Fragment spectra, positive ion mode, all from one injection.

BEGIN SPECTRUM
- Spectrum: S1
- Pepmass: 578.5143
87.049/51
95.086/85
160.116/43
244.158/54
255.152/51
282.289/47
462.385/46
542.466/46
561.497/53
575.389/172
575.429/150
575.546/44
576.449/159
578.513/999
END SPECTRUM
Best ion formula, uncertain: C36H68NO4+. This scan alone may not settle the call. Observed at 9.3 min.

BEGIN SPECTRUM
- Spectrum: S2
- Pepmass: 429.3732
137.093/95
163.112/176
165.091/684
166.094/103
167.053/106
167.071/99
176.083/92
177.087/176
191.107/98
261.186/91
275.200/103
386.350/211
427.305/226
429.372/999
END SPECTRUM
Best ion formula, uncertain: C29H49O2+. Observed at 9.3 min.

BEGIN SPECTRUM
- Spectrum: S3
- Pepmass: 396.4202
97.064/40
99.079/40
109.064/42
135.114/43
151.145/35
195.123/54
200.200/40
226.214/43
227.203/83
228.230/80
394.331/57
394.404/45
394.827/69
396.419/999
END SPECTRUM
Best ion formula, uncertain: C26H54NO+. This scan alone may not settle the call. Observed at 9.4 min.

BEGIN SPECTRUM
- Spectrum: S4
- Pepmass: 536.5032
98.981/148
101.068/227
102.128/177 [C6H16N+]
262.250/743 [C18H32N+]
263.257/158
265.269/145
280.257/135
282.276/999 [C18H36NO+]
312.253/220 [C18H34NO3+]
330.264/158
355.075/125
518.502/207
533.267/131
536.507/155
END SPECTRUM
Best ion formula, uncertain: C34H66NO3+. Observed at 9.4 min.

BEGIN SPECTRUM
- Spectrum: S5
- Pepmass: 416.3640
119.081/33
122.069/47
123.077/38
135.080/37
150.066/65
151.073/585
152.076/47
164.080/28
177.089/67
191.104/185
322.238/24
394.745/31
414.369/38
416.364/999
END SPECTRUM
Small ions: 135.080 C9H11O+. Candidate ion formulas, none certain: C24H51NO2P+, score 0.12. Observed at 9.4 min.

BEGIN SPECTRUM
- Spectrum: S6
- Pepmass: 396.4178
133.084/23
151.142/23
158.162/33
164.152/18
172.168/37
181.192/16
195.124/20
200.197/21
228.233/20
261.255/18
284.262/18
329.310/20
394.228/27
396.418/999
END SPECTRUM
Best ion formula, uncertain: C26H54NO+. This scan alone may not settle the call. Observed at 9.4 min.

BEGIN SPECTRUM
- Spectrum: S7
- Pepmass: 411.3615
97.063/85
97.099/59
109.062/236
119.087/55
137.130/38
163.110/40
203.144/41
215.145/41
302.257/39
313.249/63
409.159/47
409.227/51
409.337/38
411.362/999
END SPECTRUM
No confident match or formula. Observed at 9.4 min.

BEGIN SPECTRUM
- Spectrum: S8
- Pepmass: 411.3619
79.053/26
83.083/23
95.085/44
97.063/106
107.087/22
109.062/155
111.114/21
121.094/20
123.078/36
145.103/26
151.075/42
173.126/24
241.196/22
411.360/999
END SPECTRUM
Best ion formula, uncertain: C29H47O+. Observed at 9.4 min.

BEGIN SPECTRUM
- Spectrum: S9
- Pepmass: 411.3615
81.070/20 [C6H9+]
97.063/134 [C6H9O+]
97.099/22
109.065/112 [C7H9O+]
111.117/23
119.083/18
123.079/24 [C8H11O+]
133.099/16 [C10H13+]
135.114/15 [C10H15+]
151.075/56
287.239/21
295.239/17 [C22H31+]
313.250/36 [C22H33O+ (loss of C7H14)]
411.361/999 [precursor]
END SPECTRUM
Best ion formula, uncertain: C29H47O+. Likely class: Steroids and steroid derivatives. Observed at 9.4 min.
Possible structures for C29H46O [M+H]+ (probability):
- C=C(CCC(C)C1CCC2C3CCC4=CC(=O)CCC4(C)C3CCC12C)C(C)(C)C, p=0.13
- CCC(=CCC(C)C)C(C)C1CCC2C3CCC4=CC(=O)CCC4(C)C3CCC12C, p=0.07
- Stigmasta-4,22-dien-3-one, CCC(C=CC(C)C1CCC2C3CCC4=CC(=O)CCC4(C)C3CCC12C)C(C)C, p=0.06
- C=C(C)C(C)(C)CCC(C)C1CCC2C3CCC4=CC(=O)CCC4(C)C3CCC12C, p=0.06
- C=C(CCC(C)C1CCC2C3CCC4=CC(=O)CCC4(C)C3CCC12C)C(C)CC, p=0.05
- not listed, p=0.63

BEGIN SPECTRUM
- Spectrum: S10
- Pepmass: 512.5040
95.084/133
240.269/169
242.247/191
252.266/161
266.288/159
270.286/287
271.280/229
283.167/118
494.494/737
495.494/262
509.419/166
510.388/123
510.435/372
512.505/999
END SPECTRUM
No annotation. Observed at 9.4 min.

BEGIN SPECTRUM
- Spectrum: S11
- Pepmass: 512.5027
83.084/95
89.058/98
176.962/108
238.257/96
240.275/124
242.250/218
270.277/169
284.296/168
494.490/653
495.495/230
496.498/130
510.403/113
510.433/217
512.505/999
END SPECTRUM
Neutral losses: H2O to 494.490. Small ions: 83.084 C6H11+. Observed at 9.4 min.

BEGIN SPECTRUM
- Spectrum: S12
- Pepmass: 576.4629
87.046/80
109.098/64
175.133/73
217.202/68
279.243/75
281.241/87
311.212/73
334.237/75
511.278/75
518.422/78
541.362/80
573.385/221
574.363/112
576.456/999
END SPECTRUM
No confident match or formula. Observed at 9.5 min.

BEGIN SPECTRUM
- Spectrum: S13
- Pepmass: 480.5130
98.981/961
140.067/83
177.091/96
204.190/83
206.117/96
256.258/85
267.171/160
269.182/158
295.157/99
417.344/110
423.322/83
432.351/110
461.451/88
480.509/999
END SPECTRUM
Best ion formula, uncertain: C32H66NO+. This scan alone may not settle the call. Observed at 9.5 min.

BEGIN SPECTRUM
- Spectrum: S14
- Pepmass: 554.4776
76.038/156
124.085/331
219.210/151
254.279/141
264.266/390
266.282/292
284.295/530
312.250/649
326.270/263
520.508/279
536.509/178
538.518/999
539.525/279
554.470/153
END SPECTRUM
Composition C33H64NO5+; not identified further. Observed at 9.5 min.

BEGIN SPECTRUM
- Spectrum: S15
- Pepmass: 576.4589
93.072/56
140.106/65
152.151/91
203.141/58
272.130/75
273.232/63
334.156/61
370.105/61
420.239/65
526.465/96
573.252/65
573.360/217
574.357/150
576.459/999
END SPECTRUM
Composition C33H63NNaO5+; not identified further. Another ion of the same compound would help confirm this. Observed at 9.5 min.

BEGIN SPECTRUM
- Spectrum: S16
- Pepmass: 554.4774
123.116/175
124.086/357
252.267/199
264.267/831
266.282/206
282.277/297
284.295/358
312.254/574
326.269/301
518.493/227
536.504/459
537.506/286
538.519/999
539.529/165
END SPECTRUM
Best ion formula, uncertain: C33H64NO5+. Observed at 9.5 min.

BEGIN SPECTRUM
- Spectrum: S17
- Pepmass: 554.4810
76.037/223
237.221/399
252.266/175 [C17H34N+]
264.267/937 [C18H34N+]
265.270/279
266.281/155 [C18H36N+]
282.275/241 [C18H36NO+]
312.252/999 [C18H34NO3+]
326.265/279 [C19H36NO3+]
330.263/149
536.500/575
537.502/250
538.520/262
554.485/229
END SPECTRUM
Tentatively CC(C)CCCCCCCCCCCC(=O)OC(CCCCCCCCCCC(C)C)CC(=O)NCC(=O)O or a related isomer (C33H63NO5, [M+H]+). Likely class: Carboxylic acids and derivatives. Observed at 9.5 min.
Possible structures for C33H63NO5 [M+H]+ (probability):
- CC(C)CCCCCCCCCCCC(=O)OC(CCCCCCCCCCC(C)C)CC(=O)NCC(=O)O, p=0.15
- Topostin B-553, CCCCCCCCCCCCCC(CC(=O)NCC(=O)O)OC(=O)CCCCCCCCCCCC(C)C, p=0.10
- not listed, p=0.75

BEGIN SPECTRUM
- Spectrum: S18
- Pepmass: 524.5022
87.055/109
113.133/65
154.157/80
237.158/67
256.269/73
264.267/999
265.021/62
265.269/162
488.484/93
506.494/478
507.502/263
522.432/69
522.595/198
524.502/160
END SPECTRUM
Ion C33H66NO3+, likely [M+H]+ of C33H65NO3; structure open. Observed at 9.5 min.

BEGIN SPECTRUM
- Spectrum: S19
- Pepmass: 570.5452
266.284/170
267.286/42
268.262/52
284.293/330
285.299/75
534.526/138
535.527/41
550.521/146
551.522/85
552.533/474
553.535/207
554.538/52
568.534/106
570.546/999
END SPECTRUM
Neutral losses: H2O to 552.533. Candidate ion formulas, none certain: C35H72NO4+, score 0.96. Top candidate: [M+H]+ of C35H71NO4. Assuming C35H72NO4+: fragment formulas: 552.533 C35H70NO3+, 284.293 C18H38NO+, 268.262 C17H34NO+. Observed at 9.5 min.

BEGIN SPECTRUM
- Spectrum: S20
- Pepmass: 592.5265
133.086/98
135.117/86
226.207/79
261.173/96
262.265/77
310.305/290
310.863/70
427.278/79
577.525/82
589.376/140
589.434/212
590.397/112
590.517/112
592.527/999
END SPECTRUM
Best ion formula, uncertain: C37H70NO4+. This scan alone may not settle the call. Observed at 9.5 min.

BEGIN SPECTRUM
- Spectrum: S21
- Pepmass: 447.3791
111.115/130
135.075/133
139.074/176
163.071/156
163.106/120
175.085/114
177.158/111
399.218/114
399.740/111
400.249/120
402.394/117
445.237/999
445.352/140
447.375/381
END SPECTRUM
Composition C29H51O3+; not identified further. This scan alone may not settle the call. Some main peaks are unassigned, so the spectrum may be mixed. Observed at 9.5 min.

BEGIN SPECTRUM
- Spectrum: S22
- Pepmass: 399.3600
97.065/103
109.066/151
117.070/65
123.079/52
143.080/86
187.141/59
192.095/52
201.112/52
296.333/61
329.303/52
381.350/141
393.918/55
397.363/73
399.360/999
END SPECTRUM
Best ion formula, uncertain: C28H47O+. Observed at 9.6 min.

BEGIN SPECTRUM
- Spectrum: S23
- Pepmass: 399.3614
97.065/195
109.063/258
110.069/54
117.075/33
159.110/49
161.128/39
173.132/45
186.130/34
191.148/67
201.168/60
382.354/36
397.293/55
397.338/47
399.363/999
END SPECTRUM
Small ions: 173.132 C13H17+, 97.065 C6H9O+. Candidate ion formulas, none certain: C28H47O+, score 0.47. Observed at 9.6 min.

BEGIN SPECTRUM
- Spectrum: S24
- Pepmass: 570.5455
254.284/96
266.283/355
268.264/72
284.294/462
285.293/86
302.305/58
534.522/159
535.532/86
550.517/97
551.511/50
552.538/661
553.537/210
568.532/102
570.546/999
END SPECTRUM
Neutral losses: 2 H2O to 534.522. Observed at 9.6 min.

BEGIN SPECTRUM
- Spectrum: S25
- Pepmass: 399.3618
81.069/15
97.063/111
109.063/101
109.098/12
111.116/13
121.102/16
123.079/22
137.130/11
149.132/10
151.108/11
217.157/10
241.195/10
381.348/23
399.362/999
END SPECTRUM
Neutral losses: H2O to 381.348. Candidate ion formulas, none certain: C28H47O+, score 0.92. Assuming C28H47O+: fragment formulas: 381.348 C28H45+, 217.157 C15H21O+, 149.132 C11H17+, 123.079 C8H11O+, 111.116 C8H15+, 109.063 C7H9O+, 97.063 C6H9O+, 81.069 C6H9+. Observed at 9.6 min.

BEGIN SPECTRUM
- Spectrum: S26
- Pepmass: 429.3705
111.113/26
137.091/34
149.092/36
159.114/22
163.112/54
164.082/48
165.089/488 [C10H13O2+]
166.093/51
177.090/82 [C11H13O2+]
191.106/42
205.122/58 [C13H17O2+]
219.136/69 [C14H19O2+]
427.303/102
429.372/999 [precursor]
END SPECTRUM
Composition C29H49O2+; not identified further. This scan alone may not settle the call. Observed at 9.7 min.

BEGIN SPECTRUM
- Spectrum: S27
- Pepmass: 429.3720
137.097/35
149.094/57 [C10H13O+]
163.110/66 [C11H15O+]
164.083/74
165.090/584 [C10H13O2+]
166.094/101
175.113/24
177.089/65 [C11H13O2+]
191.104/58 [C12H15O2+]
205.118/73
219.135/67 [C14H19O2+]
233.154/18
427.302/46
429.372/999 [precursor]
END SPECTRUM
Best ion formula, uncertain: C29H49O2+. Likely class: Prenol lipids. Observed at 9.7 min.
Possible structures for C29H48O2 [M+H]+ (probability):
- C=C(C)CCCC(C)CCCC(C)CCCC1(C)CCc2c(C)c(O)c(C)c(C)c2O1, p=0.24
- not listed, p=0.76

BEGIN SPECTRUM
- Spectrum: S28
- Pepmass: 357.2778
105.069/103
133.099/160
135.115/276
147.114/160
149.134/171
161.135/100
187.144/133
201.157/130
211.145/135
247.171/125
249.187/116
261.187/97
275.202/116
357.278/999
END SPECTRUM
Composition C24H37O2+; not identified further. Observed at 9.7 min.

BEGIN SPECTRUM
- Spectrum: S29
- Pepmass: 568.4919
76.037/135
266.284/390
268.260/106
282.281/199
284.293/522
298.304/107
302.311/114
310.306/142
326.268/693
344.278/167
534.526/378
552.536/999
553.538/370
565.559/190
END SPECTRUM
Composition C34H66NO5+; not identified further. This scan alone may not settle the call. Some main peaks are unassigned, so the spectrum may be mixed. Observed at 9.7 min.

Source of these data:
Sample origin: Homo sapiens
Mass spectrometer: maXis impact HD
Sample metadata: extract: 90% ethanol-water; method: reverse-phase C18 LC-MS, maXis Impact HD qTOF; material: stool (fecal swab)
Title: American Gut Phase 1 - Metabolomics
Keywords: human, stool, fecal, metabolome
